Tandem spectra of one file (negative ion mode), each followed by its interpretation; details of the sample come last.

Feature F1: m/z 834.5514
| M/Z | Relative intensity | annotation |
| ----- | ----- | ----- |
| 144.8959 | 20 |  |
| 255.2319 | 51 | C16H31O2- |
| 301.2023 | 31 | C16H29O5- |
| 301.2420 | 36 |  |
| 311.2244 | 98 | C21H29NO-• |
| 691.2462 | 19 |  |
| 774.5302 | 100 | C41H77NO10P- |
Annotation?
Likely the lipid PC 34:2;O2 (C42H80NO10P, [M+HCOO]-). Confidence 0.85. tR 235 s. Energy setting: 25.

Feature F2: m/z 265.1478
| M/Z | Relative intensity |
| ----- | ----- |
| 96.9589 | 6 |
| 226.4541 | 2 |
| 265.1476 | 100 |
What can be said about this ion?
The ion is C12H25O4S-. A better scan would help confirm this. tR 210 s. Energy setting: 25.

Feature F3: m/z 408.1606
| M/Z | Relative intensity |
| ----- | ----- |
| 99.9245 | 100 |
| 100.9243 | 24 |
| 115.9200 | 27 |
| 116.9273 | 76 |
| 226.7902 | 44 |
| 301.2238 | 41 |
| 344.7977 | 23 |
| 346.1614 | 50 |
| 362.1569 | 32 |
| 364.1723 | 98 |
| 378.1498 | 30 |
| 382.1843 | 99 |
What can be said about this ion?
Reads as iron adduct ion (FeC17H35NO4Cl-). Confidence 0.56. tR 234 s. Energy setting: 25.

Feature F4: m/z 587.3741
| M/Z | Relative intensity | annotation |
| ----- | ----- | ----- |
| 130.0322 | 5 | C5H8NOS- |
| 146.0812 | 9 | C6H12NO3- |
| 147.0586 | 2 |  |
| 217.1190 | 7 | C9H17N2O4- |
| 259.1121 | 6 |  |
| 277.1225 | 100 |  |
| 281.2484 | 13 | C18H33O2- |
| 340.2670 | 4 | C20H38NOS- |
| 541.3691 | 3 |  |
Best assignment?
Ion formula probably C30H55N2O7S-. Confidence 0.78. tR 217 s. Energy setting: 25.

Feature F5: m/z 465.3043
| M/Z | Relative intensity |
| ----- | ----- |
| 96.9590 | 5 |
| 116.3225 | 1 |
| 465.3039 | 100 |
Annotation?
The ion is C27H45O4S-. A better scan would help confirm this. tR 237 s. Energy setting: 25.

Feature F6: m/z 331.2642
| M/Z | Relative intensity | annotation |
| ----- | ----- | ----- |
| 92.9278 | 1 |  |
| 148.9177 | 1 |  |
| 194.9243 | 1 |  |
| 233.2256 | 1 |  |
| 287.2732 | 3 | C21H35- |
| 313.2534 | 1 | C22H33O- |
| 331.2641 | 100 | C22H35O2- (precursor) |
Best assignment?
Ion C22H35O2-, likely [M-H]- of C22H36O2; structure open. Likely class: Fatty Acyls. A better scan would help confirm this. Confidence 0.89. tR 249 s. Energy setting: 25.

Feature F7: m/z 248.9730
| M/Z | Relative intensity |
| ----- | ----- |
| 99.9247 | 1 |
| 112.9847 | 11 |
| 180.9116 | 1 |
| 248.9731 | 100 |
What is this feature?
Reads as inorganic or metal-containing ion. A better scan would help confirm this. Confidence 0.78. tR 201 s. Energy setting: 25.

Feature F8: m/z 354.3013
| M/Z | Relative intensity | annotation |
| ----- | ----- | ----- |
| 116.0708 | 34 | C5H10NO2- |
| 310.3112 | 4 | C20H40NO- |
| 354.3014 | 100 | C21H40NO3- (precursor) |
Identity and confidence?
[M-H]- of C21H41NO3; a weak lead is N-Palmitoyl valine, CCCCCCCCCCCCCCCC(=O)NC(C(=O)O)C(C)C or something close to it. A better scan would help confirm this. Confidence 0.53. tR 201 s. Energy setting: 25.
Ranked candidates for C21H41NO3 [M-H]-: N-Palmitoyl valine, CCCCCCCCCCCCCCCC(=O)NC(C(=O)O)C(C)C: 0.53; 2-(hexadecanoylamino)pentanoic acid, CCCCCCCCCCCCCCCC(=O)NC(CCC)C(=O)O: 0.06; none of these: 0.41

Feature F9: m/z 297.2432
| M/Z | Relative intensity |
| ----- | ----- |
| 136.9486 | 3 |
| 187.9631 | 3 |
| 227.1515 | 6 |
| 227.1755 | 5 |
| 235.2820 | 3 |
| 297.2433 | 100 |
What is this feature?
Ion formula probably C18H33O3-. A better scan would help confirm this. tR 229 s. Energy setting: 25.

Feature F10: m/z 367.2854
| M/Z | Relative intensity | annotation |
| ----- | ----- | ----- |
| 226.7847 | 8 |  |
| 299.2595 | 12 | C18H35O3- |
| 301.2186 | 7 |  |
| 323.2953 | 34 | C21H39O2- |
| 349.2757 | 6 |  |
| 367.2854 | 100 | C22H39O4- (precursor) |
Which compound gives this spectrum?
A weak lead: FA 22:2;O2, C22H40O4, [M-H]-. Confidence 0.60. tR 248 s. Energy setting: 25.

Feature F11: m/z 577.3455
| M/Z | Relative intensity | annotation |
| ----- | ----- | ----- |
| 79.9746 | 4 |  |
| 90.1179 | 4 |  |
| 125.9365 | 5 |  |
| 146.0815 | 7 | C6H12NO3- |
| 168.0468 | 5 |  |
| 211.7716 | 4 |  |
| 217.1181 | 5 |  |
| 277.1225 | 100 |  |
| 282.7063 | 4 |  |
| 301.2319 | 11 | C16H33N2OS- |
| 304.9127 | 6 |  |
| 453.5561 | 4 |  |
| 465.3030 | 6 | C27H45O4S- |
Identity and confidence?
Ion C29H54ClN2O5S-, likely [M+Cl]- of C29H54N2O5S; structure open. Another ion of the same compound would help confirm this. Confidence 0.73. tR 223 s. Energy setting: 25.

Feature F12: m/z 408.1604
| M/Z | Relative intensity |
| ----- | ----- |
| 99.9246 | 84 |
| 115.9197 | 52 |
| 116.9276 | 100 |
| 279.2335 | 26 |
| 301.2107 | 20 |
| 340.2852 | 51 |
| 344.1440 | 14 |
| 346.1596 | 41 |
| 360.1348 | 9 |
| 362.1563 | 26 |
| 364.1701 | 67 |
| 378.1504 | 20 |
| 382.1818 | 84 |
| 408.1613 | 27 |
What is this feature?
Reads as iron adduct ion (FeC17H35NO4Cl-). Confidence 0.56. tR 206 s. Energy setting: 25.

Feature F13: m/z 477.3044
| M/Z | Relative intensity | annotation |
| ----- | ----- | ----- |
| 80.9641 | 1 | HO3S- |
| 96.9591 | 7 | HO4S- |
| 279.2329 | 1 | C18H31O2- |
| 280.2367 | 3 |  |
| 409.1910 | 2 |  |
| 477.3045 | 100 | C28H45O4S- (precursor) |
Annotation?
Ion C28H45O4S-, likely [M-H]- of C28H46O4S; structure open. Likely class: Steroids and steroid derivatives. A better scan would help confirm this. Confidence 0.90. tR 201 s. Energy setting: 25.
Ranked candidates for C28H46O4S [M-H]-: C=C(C)C(C)C=CC(C)C1CCC2C3CCC4CC(OS(=O)(=O)O)CCC4(C)C3CCC12C: 0.30; none of these: 0.70

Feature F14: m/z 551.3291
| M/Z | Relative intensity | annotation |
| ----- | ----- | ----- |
| 83.1122 | 3 |  |
| 110.9299 | 3 |  |
| 146.0810 | 6 |  |
| 217.1161 | 3 |  |
| 255.2308 | 6 |  |
| 259.1114 | 3 |  |
| 277.1226 | 100 |  |
| 278.9134 | 4 |  |
| 300.0839 | 3 |  |
| 301.2250 | 7 |  |
| 314.2518 | 6 | C18H36NOS- |
| 444.9025 | 3 |  |
| 515.3598 | 4 |  |
| 551.3295 | 12 | C27H52ClN2O5S- (precursor) |
What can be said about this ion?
Ion C27H52ClN2O5S-, likely [M+Cl]- of C27H52N2O5S; structure open. Confidence 0.79. tR 209 s. Energy setting: 25.
Ranked candidates for C27H52N2O5S [M+Cl]-: CCCCCCCCCCCCCCCC(=O)SCCNC(=O)CCNC(=O)C(O)C(C)(C)CO (in silico): 0.21; none of these: 0.79

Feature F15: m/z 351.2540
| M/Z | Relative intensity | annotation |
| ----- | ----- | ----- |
| 88.0396 | 2 |  |
| 89.0233 | 50 |  |
| 279.1982 | 5 |  |
| 279.2330 | 100 | C18H31O2- |
| 301.2520 | 2 |  |
| 342.0037 | 2 |  |
Best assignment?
Ion formula probably C21H35O4-. Confidence 0.88. tR 195 s. Energy setting: 25.

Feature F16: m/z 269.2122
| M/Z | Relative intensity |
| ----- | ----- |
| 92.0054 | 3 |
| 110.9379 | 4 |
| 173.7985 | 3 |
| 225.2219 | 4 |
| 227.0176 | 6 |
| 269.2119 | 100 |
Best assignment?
Ion formula probably C16H29O3-. A better scan would help confirm this. tR 231 s. Energy setting: 25.

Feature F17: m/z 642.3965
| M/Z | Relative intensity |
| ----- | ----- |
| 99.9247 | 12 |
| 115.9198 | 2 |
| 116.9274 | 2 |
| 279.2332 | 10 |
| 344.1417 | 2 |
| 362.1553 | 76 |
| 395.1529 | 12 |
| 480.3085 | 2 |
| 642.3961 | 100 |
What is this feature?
Formula candidates: C44H52NO3- (64% of fragment height). If right, neutral C44H53NO3, [M-H]-. If C44H52NO3-: main product ions: 362.1553 C26H20NO-, 279.2332 C18H31O2-. tR 197 s. Energy setting: 25.

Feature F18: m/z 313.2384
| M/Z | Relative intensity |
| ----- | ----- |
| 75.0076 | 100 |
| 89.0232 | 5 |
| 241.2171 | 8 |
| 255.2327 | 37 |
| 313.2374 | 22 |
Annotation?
Ion formula probably C18H33O4-. A better scan would help confirm this. tR 197 s. Energy setting: 25.

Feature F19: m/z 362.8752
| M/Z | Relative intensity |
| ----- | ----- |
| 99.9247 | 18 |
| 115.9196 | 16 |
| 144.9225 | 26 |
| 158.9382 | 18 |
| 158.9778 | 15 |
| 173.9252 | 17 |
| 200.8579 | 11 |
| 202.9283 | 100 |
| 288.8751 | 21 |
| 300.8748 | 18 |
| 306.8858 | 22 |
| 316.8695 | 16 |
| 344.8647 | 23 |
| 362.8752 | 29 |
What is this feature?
Reads as inorganic or metal-containing ion. Confidence 0.80. tR 195 s. Energy setting: 25.

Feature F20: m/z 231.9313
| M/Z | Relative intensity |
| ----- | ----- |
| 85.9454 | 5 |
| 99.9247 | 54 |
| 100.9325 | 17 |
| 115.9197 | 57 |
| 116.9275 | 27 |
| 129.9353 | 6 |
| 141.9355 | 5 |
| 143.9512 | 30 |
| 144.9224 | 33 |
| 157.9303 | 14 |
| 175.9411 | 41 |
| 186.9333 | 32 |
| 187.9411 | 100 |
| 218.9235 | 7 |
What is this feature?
Reads as inorganic or metal-containing ion. Confidence 0.80. tR 200 s. Energy setting: 25.

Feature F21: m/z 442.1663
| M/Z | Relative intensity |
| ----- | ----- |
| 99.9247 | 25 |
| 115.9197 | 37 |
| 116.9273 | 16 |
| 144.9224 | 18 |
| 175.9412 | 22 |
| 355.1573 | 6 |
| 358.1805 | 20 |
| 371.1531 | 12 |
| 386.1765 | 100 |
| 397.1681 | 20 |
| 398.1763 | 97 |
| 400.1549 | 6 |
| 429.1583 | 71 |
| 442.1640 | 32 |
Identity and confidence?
Reads as iron adduct ion (FeC17H37NO6Cl-). Confidence 0.51. tR 249 s. Energy setting: 25.

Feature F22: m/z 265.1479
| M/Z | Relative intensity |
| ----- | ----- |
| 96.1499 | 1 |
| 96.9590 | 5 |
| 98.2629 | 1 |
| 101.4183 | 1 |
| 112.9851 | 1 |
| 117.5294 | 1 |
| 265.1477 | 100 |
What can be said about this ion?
Ion formula probably C12H25O4S-. A better scan would help confirm this. tR 225 s. Energy setting: 25.

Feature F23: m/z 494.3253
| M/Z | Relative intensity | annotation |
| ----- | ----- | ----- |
| 196.0374 | 10 | C5H11NO5P- |
| 297.2797 | 100 | C19H37O2- |
| 494.3246 | 47 | C24H49NO7P- (precursor) |
Identity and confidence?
Likely the lipid LPE 19:0 (C24H50NO7P, [M-H]-). Confidence 0.83. tR 205 s. Energy setting: 25.

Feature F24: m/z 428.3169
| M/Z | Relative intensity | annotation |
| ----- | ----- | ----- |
| 91.0539 | 1 |  |
| 97.9302 | 1 |  |
| 99.9245 | 1 |  |
| 107.0762 | 1 |  |
| 115.9197 | 1 |  |
| 147.0441 | 6 | C9H7O2- |
| 164.0708 | 36 | C9H10NO2- |
| 280.2640 | 4 | C18H34NO- |
| 292.2643 | 3 | C19H34NO- |
| 384.3274 | 1 | C26H42NO- |
| 428.3166 | 100 | C27H42NO3- (precursor) |
Best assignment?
A weak lead: FA 18:1 amide of phenylalanine, C27H43NO3, [M-H]-. Confidence 0.64. tR 214 s. Energy setting: 25.

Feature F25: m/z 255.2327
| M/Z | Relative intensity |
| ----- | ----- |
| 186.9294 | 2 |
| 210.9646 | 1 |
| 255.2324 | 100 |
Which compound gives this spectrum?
Reads as inorganic or metal-containing ion. A better scan would help confirm this. Confidence 0.78. tR 201 s. Energy setting: 25.

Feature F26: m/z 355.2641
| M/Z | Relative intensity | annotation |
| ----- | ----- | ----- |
| 117.0735 | 2 |  |
| 257.2262 | 3 |  |
| 301.2219 | 2 |  |
| 311.0280 | 3 |  |
| 311.2740 | 17 | C23H35- |
| 355.2638 | 100 | C24H35O2- (precursor) |
Best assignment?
A weak lead: FA 24:6, C24H36O2, [M-H]-. Confidence 0.53. tR 215 s. Energy setting: 25.

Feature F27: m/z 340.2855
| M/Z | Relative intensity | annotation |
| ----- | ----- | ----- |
| 75.0075 | 1 |  |
| 85.0693 | 1 |  |
| 88.0390 | 1 |  |
| 102.0551 | 1 | C4H8NO2- |
| 296.2957 | 4 | C19H38NO- |
| 301.2234 | 1 |  |
| 313.0416 | 1 |  |
| 340.2854 | 100 | C20H38NO3- (precursor) |
Which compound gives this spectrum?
[M-H]- of C20H39NO3; a weak lead is N-octadecanoyl-glycine, CCCCCCCCCCCCCCCCCC(=O)NCC(=O)O or something close to it. Confidence 0.51. tR 207 s. Energy setting: 25.
Ranked candidates for C20H39NO3 [M-H]-: N-octadecanoyl-glycine, CCCCCCCCCCCCCCCCCC(=O)NCC(=O)O: 0.51; Ala-C17:0, CCCCCCCCCCCCCCCCC(=O)NC(C)C(=O)O (in silico): 0.05; none of these: 0.44

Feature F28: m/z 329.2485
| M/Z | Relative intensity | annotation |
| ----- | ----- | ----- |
| 146.9231 | 1 |  |
| 174.9549 | 1 |  |
| 177.1648 | 1 |  |
| 192.9281 | 1 |  |
| 205.1945 | 1 |  |
| 228.0324 | 1 |  |
| 231.2114 | 7 | C17H27- |
| 251.2015 | 1 |  |
| 285.2585 | 32 | C21H33- |
| 299.2388 | 1 |  |
| 301.2141 | 1 |  |
| 329.2484 | 100 | C22H33O2- (precursor) |
Best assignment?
Likely the lipid FA 22:5 (C22H34O2, [M-H]-). Confidence 0.79. tR 213 s. Energy setting: 25.

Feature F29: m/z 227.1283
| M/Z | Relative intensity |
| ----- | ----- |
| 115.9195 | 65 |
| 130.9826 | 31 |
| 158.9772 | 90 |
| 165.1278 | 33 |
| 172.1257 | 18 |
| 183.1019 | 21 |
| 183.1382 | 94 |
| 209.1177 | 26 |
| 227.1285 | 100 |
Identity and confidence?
A weak lead: FA 12:2;O2, C12H20O4, [M-H]-. tR 234 s. Energy setting: 25.

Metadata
Acquired on: Thermo Q Exactive Plus Orbitrap
Method: negative mode, reversed phase C18
Run type: pooled QC
Sample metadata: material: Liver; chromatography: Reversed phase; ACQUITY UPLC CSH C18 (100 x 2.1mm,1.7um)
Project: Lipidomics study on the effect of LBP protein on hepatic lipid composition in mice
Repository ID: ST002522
